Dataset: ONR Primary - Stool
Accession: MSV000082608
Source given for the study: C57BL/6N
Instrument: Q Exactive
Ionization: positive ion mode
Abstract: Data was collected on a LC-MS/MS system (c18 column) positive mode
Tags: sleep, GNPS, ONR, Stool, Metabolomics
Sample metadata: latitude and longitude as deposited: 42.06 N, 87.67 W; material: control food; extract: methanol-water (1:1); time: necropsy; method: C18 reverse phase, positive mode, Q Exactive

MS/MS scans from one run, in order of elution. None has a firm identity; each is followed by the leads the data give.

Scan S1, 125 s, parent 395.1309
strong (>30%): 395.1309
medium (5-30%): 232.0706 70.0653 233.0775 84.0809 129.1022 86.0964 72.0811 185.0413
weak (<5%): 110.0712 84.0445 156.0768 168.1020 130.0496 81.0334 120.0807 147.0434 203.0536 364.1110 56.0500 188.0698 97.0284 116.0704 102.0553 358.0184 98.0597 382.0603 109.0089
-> Mass differences fit C6H10O5 to 233.0775. Fragments with one fitting formula: 156.0768 C6H10N3O2+, 130.0496 C5H8NO3+, 129.1022 C6H13N2O+, 120.0807 C8H10N+, 116.0704 C5H10NO2+, 110.0712 C5H8N3+, 102.0553 C4H8NO2+, 98.0597 C5H8NO+, 97.0284 C5H5O2+, 86.0964 C5H12N+, 84.0809 C5H10N+, 84.0445 C4H6NO+, 81.0334 C5H5O+, 72.0811 C4H10N+, 70.0653 C4H8N+, 56.0500 C3H6N+. Often a marker: 110.0712 (histidine immonium), 86.0964 (leucine or isoleucine immonium), 84.0809 (lysine or pipecolate immonium); isomers are possible. Ranked ion formulas (unconfirmed): C15H19N6O7+, score 0.26.

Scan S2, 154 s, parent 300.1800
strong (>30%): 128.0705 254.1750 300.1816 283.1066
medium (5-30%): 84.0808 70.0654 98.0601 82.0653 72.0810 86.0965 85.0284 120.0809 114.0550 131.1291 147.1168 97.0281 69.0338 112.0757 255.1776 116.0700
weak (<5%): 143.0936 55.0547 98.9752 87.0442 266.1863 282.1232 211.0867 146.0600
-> Best ion formula, uncertain: C15H26NO5+. Another ion of the same compound would help confirm this. Confidence 0.51.
Peak assignments: 55.0547: C4H7+; 69.0338: C4H5O+; 85.0284: C4H5O2+; 97.0281: C5H5O2+; 147.1168: C11H15+ (C4H11NO5 lost); 254.1750: C14H24NO3+ (CH2O2 lost); 300.1816: precursor

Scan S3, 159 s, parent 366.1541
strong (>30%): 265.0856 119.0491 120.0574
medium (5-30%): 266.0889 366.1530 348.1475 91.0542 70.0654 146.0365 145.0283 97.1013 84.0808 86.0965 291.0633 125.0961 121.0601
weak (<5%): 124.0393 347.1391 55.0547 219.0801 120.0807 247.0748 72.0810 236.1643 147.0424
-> Best ion formula, uncertain: C18H24NO7+. Confidence 0.54.
Peak assignments: 55.0547: C4H7+; 70.0654: C4H8N+; 84.0808: C5H10N+; 86.0965: C5H12N+; 91.0542: C7H7+; 97.1013: C7H13+; 119.0491: C8H7O+; 120.0574: C8H8O+•; 120.0807: C8H10N+; 124.0393: C6H6NO2+; 125.0961: C8H13O+; 145.0283: C9H5O2+; 146.0365: C9H6O2+•; 219.0801: C16H11O+ (C2H13NO6 lost); 265.0856: C17H13O3+ (CH11NO4 lost); 366.1530: precursor
Possible structures for C18H23NO7 [M+H]+ (probability): O=C(O)CCCCCCCC(=O)Oc1cccc(C(=O)NCC(=O)O)c1 (in silico): 0.13; none of these: 0.87

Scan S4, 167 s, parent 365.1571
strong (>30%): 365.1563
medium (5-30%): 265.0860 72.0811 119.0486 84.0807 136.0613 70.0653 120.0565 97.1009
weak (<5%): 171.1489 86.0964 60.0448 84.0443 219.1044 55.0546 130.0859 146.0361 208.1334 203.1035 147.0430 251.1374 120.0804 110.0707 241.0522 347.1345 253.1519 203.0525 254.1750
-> Mass differences fit C6H10O5 to 203.1035. Fragments with one fitting formula: 171.1489 C9H19N2O+, 120.0804 C8H10N+, 110.0707 C5H8N3+, 97.1009 C7H13+, 86.0964 C5H12N+, 84.0807 C5H10N+, 84.0443 C4H6NO+, 72.0811 C4H10N+, 70.0653 C4H8N+, 60.0448 C2H6NO+, 55.0546 C4H7+. Often a marker: 86.0964 (leucine or isoleucine immonium), 84.0807 (lysine or pipecolate immonium), 84.0443 (glutamate or glutamine fragment); isomers are possible.

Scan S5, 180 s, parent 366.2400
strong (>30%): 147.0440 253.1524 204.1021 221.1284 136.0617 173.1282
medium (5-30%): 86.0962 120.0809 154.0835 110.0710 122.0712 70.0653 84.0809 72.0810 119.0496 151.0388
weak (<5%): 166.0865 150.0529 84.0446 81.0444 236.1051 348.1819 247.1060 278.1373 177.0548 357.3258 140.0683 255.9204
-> Fragments with one fitting formula: 136.0617 C5H6N5+, 122.0712 C6H8N3+, 120.0809 C8H10N+, 110.0710 C5H8N3+, 86.0962 C5H12N+, 84.0809 C5H10N+, 72.0810 C4H10N+, 70.0653 C4H8N+. Often a marker: 136.0617 (protonated adenine), 120.0809 (phenylalanine immonium), 110.0710 (histidine immonium); isomers are possible.

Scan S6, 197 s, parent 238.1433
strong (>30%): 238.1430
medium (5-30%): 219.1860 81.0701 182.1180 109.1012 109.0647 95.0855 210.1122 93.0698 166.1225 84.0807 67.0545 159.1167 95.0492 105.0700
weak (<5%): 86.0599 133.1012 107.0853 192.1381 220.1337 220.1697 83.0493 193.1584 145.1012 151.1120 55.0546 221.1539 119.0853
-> Best ion formula, uncertain: C13H20NO3+. Confidence 0.80.
Peak assignments: 55.0546: C4H7+ (C9H13NO3 lost); 67.0545: C5H7+ (C8H13NO3 lost); 81.0701: C6H9+ (C7H11NO3 lost); 83.0493: C5H7O+ (C8H13NO2 lost); 84.0807: C5H10N+ (C8H10O3 lost); 86.0599: C4H8NO+ (C9H12O2 lost); 93.0698: C7H9+ (C6H11NO3 lost); 95.0492: C6H7O+ (C7H13NO2 lost); 95.0855: C7H11+ (C6H9NO3 lost); 105.0700: C8H9+ (C5H11NO3 lost); 107.0853: C8H11+ (C5H9NO3 lost); 109.0647: C7H9O+ (C6H11NO2 lost); 109.1012: C8H13+ (C5H7NO3 lost); 119.0853: C9H11+ (C4H9NO3 lost); 133.1012: C10H13+ (C3H7NO3 lost); 145.1012: C11H13+ (C2H7NO3 lost); 151.1120: C10H15O+ (C3H5NO2 lost); 159.1167: C12H15+ (CH5NO3 lost); 166.1225: C10H16NO+ (C3H4O2 lost); 182.1180: C10H16NO2+ (C3H4O lost); 192.1381: C12H18NO+ (CH2O2 lost); 210.1122: C11H16NO3+ (C2H4 lost); 220.1337: C13H18NO2+ (H2O lost); 238.1430: precursor

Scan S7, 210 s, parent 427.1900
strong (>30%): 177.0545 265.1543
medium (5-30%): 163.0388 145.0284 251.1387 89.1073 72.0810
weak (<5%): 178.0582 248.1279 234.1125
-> Fragments with one fitting formula: 89.1073 C4H13N2+, 72.0810 C4H10N+. Ranked ion formulas (unconfirmed): C20H31N2O6S+, score 0.28.

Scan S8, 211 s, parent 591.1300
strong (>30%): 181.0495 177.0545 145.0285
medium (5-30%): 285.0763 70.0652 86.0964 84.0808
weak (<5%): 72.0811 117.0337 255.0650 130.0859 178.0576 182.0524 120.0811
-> Fragments with one fitting formula: 86.0964 C5H12N+, 84.0808 C5H10N+, 70.0652 C4H8N+. Often a marker: 70.0652 (proline immonium); isomers are possible. Ranked ion formulas (unconfirmed): C22H27N2O17+, score 0.46.

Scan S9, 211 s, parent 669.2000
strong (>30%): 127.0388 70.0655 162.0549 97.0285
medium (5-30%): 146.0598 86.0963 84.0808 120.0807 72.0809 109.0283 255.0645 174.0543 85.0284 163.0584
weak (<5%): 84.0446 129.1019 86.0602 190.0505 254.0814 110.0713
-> Fragments with one fitting formula: 127.0388 C6H7O3+, 120.0807 C8H10N+, 109.0283 C6H5O2+, 97.0285 C5H5O2+, 86.0963 C5H12N+, 85.0284 C4H5O2+, 84.0808 C5H10N+, 72.0809 C4H10N+, 70.0655 C4H8N+. Often a marker: 86.0963 (leucine or isoleucine immonium), 70.0655 (proline immonium); isomers are possible.

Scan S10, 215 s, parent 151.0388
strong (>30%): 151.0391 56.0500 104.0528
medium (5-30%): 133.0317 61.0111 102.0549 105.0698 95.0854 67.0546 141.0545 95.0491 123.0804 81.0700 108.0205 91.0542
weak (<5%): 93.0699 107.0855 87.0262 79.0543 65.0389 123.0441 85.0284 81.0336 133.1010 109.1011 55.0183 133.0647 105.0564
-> Ion formula C8H7O3+; adduct and structure open.

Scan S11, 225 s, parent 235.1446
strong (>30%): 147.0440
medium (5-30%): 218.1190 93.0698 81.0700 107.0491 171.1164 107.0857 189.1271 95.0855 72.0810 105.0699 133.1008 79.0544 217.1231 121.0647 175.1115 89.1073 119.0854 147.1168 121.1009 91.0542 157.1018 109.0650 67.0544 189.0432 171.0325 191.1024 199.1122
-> [M+H]+ of C13H18N2O2, probably Coumaroyl putrescin, NCCCCNC(=O)C=Cc1ccc(O)cc1. Class: Cinnamic acids and derivatives. This scan alone may not settle the call. Confidence 0.81.
Peak assignments: 67.0544: C5H7+ (C8H12N2O2 lost); 72.0810: C4H10N+ from *CCCCN; 79.0544: C6H7+ (C7H12N2O2 lost); 81.0700: C6H9+ (C7H10N2O2 lost); 89.1073: C4H13N2+ from *NCCCCN; 91.0542: C7H7+ benzyl/tropylium; 93.0698: C7H9+ (C6H10N2O2 lost); 95.0855: C7H11+ (C6H8N2O2 lost); 105.0699: C8H9+ (C5H10N2O2 lost); 107.0491: C7H7O+ (C6H12N2O lost); 107.0857: C8H11+ (C5H8N2O2 lost); 109.0650: C7H9O+ (C6H10N2O lost); 119.0854: C9H11+ (C4H8N2O2 lost); 121.0647: C8H9O+ from *C=Cc1ccc(O)cc1; 121.1009: C9H13+ (C4H6N2O2 lost); 133.1008: C10H13+ (C3H6N2O2 lost); 147.0440: C9H7O2+ coumaroyl acylium; 147.1168: C11H15+ (C2H4N2O2 lost); 157.1018: C12H13+ (CH6N2O2 lost); 175.1115: C12H15O+ (CH4N2O lost)
Possible structures for C13H18N2O2 [M+H]+ (probability): Coumaroyl putrescin, NCCCCNC(=O)C=Cc1ccc(O)cc1: 0.81; none of these: 0.19

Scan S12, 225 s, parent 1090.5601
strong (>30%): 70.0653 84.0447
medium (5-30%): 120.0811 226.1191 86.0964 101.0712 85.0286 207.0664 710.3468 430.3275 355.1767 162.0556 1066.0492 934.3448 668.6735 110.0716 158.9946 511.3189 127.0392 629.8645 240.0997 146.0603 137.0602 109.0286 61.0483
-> Best ion formula, uncertain: C58H76N9O12+. Confidence 0.55.
Peak assignments: 70.0653: C4H8N+; 84.0447: C4H6NO+; 85.0286: C4H5O2+; 86.0964: C5H12N+; 101.0712: C4H9N2O+; 109.0286: C6H5O2+; 110.0716: C5H8N3+; 120.0811: C8H10N+; 127.0392: C6H7O3+; 137.0602: C8H9O2+; 146.0603: C9H8NO+; 162.0556: C9H8NO2+; 207.0664: C12H7N4+; 226.1191: C10H16N3O3+; 240.0997: C11H10N7+; 355.1767: C19H23N4O3+

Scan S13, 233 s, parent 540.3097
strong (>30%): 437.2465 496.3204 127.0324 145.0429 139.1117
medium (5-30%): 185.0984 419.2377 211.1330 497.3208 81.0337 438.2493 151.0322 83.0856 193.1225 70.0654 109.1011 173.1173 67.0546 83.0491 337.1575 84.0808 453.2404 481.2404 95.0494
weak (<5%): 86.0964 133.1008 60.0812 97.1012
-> Mass differences fit CO2 to 496.3204. Fragments with one fitting formula: 173.1173 C9H17O3+, 139.1117 C9H15O+, 109.1011 C8H13+, 95.0494 C6H7O+, 84.0808 C5H10N+, 83.0856 C6H11+, 83.0491 C5H7O+, 81.0337 C5H5O+, 70.0654 C4H8N+, 67.0546 C5H7+. Ranked ion formulas (unconfirmed): C27H46N3O6S+, score 0.16.

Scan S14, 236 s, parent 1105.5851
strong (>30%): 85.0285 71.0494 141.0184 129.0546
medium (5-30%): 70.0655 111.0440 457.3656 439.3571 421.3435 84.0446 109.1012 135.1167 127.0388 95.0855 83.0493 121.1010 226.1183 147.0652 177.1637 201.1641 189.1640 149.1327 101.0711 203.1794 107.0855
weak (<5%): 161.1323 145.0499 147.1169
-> Fragments with one fitting formula: 149.1327 C11H17+, 147.0652 C6H11O4+, 141.0184 C6H5O4+, 135.1167 C10H15+, 129.0546 C6H9O3+, 127.0388 C6H7O3+, 121.1010 C9H13+, 111.0440 C6H7O2+, 109.1012 C8H13+, 107.0855 C8H11+, 101.0711 C4H9N2O+, 95.0855 C7H11+, 85.0285 C4H5O2+, 84.0446 C4H6NO+, 83.0493 C5H7O+, 71.0494 C4H7O+, 70.0655 C4H8N+. Often a marker: 70.0655 (proline immonium); isomers are possible.

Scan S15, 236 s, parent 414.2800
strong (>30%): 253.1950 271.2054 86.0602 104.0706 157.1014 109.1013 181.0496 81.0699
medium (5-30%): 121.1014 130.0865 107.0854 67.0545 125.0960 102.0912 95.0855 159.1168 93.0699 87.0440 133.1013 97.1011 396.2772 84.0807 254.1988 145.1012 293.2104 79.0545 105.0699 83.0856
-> Fragments with one fitting formula: 159.1168 C12H15+, 157.1014 C12H13+, 145.1012 C11H13+, 133.1013 C10H13+, 130.0865 C6H12NO2+, 125.0960 C8H13O+, 121.1014 C9H13+, 109.1013 C8H13+, 107.0854 C8H11+, 105.0699 C8H9+, 104.0706 C4H10NO2+, 102.0912 C5H12NO+, 97.1011 C7H13+, 95.0855 C7H11+, 93.0699 C7H9+, 87.0440 C4H7O2+, 86.0602 C4H8NO+, 84.0807 C5H10N+, 83.0856 C6H11+, 81.0699 C6H9+, 79.0545 C6H7+, 67.0545 C5H7+. Often a marker: 84.0807 (lysine or pipecolate immonium); isomers are possible.
